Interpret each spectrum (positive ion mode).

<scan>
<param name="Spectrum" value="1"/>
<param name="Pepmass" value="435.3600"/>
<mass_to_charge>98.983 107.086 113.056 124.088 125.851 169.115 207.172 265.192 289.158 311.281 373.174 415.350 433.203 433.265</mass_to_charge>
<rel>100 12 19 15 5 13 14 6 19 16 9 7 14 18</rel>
<label>"H4O4P+" "C8H11+" "" "" "" "" "C14H23O+" "C13H30O3P+" "" "" "" "" "" ""</label>
</scan>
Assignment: [M+H]+ of C24H51O4P; a weak lead is Tris(2-ethylhexyl)phosphate, CCCCC(CC)COP(=O)(OCC(CC)CCCC)OCC(CC)CCCC or something close to it. Likely class: Organic phosphoric acids and derivatives. tR 9.7 min.
Chance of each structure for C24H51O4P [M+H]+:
43% Tris(2-ethylhexyl)phosphate, CCCCC(CC)COP(=O)(OCC(CC)CCCC)OCC(CC)CCCC
57% other

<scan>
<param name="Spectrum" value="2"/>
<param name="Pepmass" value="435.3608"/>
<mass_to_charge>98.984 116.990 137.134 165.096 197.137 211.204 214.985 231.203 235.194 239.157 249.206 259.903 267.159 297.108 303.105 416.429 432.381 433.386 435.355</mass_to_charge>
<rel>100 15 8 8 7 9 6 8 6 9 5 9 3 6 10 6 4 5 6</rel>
<label>"H4O4P+" "" "" "" "" "C14H27O+" "" "" "" "" "" "" "" "" "" "" "" "" "C24H52O4P+ (precursor)"</label>
</scan>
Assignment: Ion C24H52O4P+, likely [M+H]+ of C24H51O4P; structure open. Likely class: Organic phosphoric acids and derivatives. This scan alone may not settle the call. tR 9.8 min.
Chance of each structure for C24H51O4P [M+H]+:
35% Tris(2-ethylhexyl)phosphate, CCCCC(CC)COP(=O)(OCC(CC)CCCC)OCC(CC)CCCC
4% didodecyl hydrogen phosphate, CCCCCCCCCCCCOP(=O)(O)OCCCCCCCCCCCC
3% trioctyl phosphate, CCCCCCCCOP(=O)(OCCCCCCCC)OCCCCCCCC
58% other

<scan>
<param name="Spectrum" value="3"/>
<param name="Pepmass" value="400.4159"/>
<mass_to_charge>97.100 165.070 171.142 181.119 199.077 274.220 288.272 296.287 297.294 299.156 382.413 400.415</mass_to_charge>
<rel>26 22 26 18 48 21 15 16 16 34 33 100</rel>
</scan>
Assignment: Composition C25H54NO2+; not identified further. This scan alone may not settle the call. tR 9.8 min.

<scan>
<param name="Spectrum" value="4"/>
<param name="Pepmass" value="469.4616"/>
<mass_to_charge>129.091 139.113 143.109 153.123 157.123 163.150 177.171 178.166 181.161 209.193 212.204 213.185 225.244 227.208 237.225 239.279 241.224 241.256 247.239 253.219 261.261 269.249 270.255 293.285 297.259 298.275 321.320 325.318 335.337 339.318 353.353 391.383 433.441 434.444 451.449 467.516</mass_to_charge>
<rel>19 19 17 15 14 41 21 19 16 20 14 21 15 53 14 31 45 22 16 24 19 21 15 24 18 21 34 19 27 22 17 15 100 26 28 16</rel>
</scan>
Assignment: Ion formula probably C30H61O3+. Some main peaks are unassigned, so the spectrum may be mixed. tR 9.8 min.

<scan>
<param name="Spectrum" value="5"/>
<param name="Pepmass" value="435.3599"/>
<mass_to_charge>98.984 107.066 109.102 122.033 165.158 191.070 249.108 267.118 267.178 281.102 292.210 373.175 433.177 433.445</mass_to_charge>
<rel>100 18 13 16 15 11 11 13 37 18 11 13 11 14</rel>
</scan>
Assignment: Composition C24H52O4P+; not identified further. Some main peaks are unassigned, so the spectrum may be mixed. tR 9.8 min.

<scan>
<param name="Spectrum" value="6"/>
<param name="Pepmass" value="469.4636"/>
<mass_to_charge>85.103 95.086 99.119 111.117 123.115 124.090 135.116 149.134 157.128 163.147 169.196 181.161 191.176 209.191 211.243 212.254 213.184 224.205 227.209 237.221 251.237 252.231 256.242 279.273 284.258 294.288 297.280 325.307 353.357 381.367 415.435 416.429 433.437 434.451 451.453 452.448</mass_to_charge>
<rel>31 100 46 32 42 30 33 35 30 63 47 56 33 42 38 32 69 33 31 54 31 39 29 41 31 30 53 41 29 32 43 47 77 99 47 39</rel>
<label>"" "C7H11+" "" "C8H15+" "C9H15+" "" "C10H15+" "C11H17+" "" "C12H19+" "C12H25+" "" "" "C14H25O+" "C15H31+" "" "C13H25O2+" "" "" "C16H29O+" "C17H31O+" "" "" "" "" "" "C19H37O2+" "C21H41O2+" "" "" "" "" "C30H57O+ (loss of 2 H2O)" "" "C30H59O2+ (loss of H2O)" ""</label>
</scan>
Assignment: Ion formula probably C30H61O3+. This scan alone may not settle the call. tR 9.8 min.
Chance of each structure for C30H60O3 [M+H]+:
6% 30-hydroxytriacontanoate, O=C(O)CCCCCCCCCCCCCCCCCCCCCCCCCCCCCO
4% dodecyl 12-hydroxyoctadecanoate, CCCCCCCCCCCCOC(=O)CCCCCCCCCCC(O)CCCCCC
90% other

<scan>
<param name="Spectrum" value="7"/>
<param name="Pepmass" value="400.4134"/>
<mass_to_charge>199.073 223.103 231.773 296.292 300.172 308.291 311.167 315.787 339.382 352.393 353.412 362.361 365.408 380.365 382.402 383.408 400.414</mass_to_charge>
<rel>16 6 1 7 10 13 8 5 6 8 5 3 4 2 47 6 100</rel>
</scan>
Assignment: Ion formula probably C25H54NO2+. tR 9.8 min.

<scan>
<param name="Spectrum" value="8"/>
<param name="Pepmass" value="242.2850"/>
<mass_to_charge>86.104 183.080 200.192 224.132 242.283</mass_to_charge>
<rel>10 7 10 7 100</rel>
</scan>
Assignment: Ion formula probably C16H36N+. tR 9.9 min.

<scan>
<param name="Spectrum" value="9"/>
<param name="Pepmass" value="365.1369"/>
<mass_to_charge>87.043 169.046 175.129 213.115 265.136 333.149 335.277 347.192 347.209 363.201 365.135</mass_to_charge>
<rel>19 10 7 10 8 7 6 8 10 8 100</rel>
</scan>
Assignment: Ion formula probably C20H22NaO5+. This ion alone may not settle the call. tR 9.9 min.

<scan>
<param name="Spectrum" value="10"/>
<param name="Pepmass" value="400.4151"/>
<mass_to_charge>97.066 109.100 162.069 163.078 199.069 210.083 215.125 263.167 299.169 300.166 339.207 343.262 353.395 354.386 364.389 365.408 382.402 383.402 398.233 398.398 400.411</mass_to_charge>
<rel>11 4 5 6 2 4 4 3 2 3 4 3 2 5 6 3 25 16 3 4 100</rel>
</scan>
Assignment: Ion formula probably C25H54NO2+. This scan alone may not settle the call. tR 9.9 min.

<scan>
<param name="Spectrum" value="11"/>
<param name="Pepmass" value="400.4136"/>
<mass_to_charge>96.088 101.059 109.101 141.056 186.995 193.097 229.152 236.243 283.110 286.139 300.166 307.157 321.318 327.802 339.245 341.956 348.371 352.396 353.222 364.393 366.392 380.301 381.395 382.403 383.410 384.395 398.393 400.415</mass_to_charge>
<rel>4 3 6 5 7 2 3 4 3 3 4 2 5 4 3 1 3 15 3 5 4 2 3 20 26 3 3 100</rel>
<label>"" "C5H9O2+" "C8H13+" "" "" "" "" "" "" "" "" "" "" "" "" "" "" "C24H50N+ (loss of CH4O2)" "" "C25H50N+ (loss of 2 H2O)" "" "" "" "C25H52NO+ (loss of H2O)" "" "" "" "C25H54NO2+ (precursor)"</label>
</scan>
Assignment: Ion formula probably C25H54NO2+. tR 9.9 min.

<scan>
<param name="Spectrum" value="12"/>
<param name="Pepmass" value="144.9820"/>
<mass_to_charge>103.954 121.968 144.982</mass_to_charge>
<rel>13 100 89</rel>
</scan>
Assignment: Ion formula probably C5H2N2NaS+. This scan alone may not settle the call. Some main peaks are unassigned, so the spectrum may be mixed. tR 9.9 min.

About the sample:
Source: Homo sapiens
Mass spectrometer: maXis
Preparation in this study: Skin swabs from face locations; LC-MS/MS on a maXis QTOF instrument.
Material: facial skin swab
Treatment: Colgate facial cleanser
Time: day 1, 0 hours after first use
Dataset: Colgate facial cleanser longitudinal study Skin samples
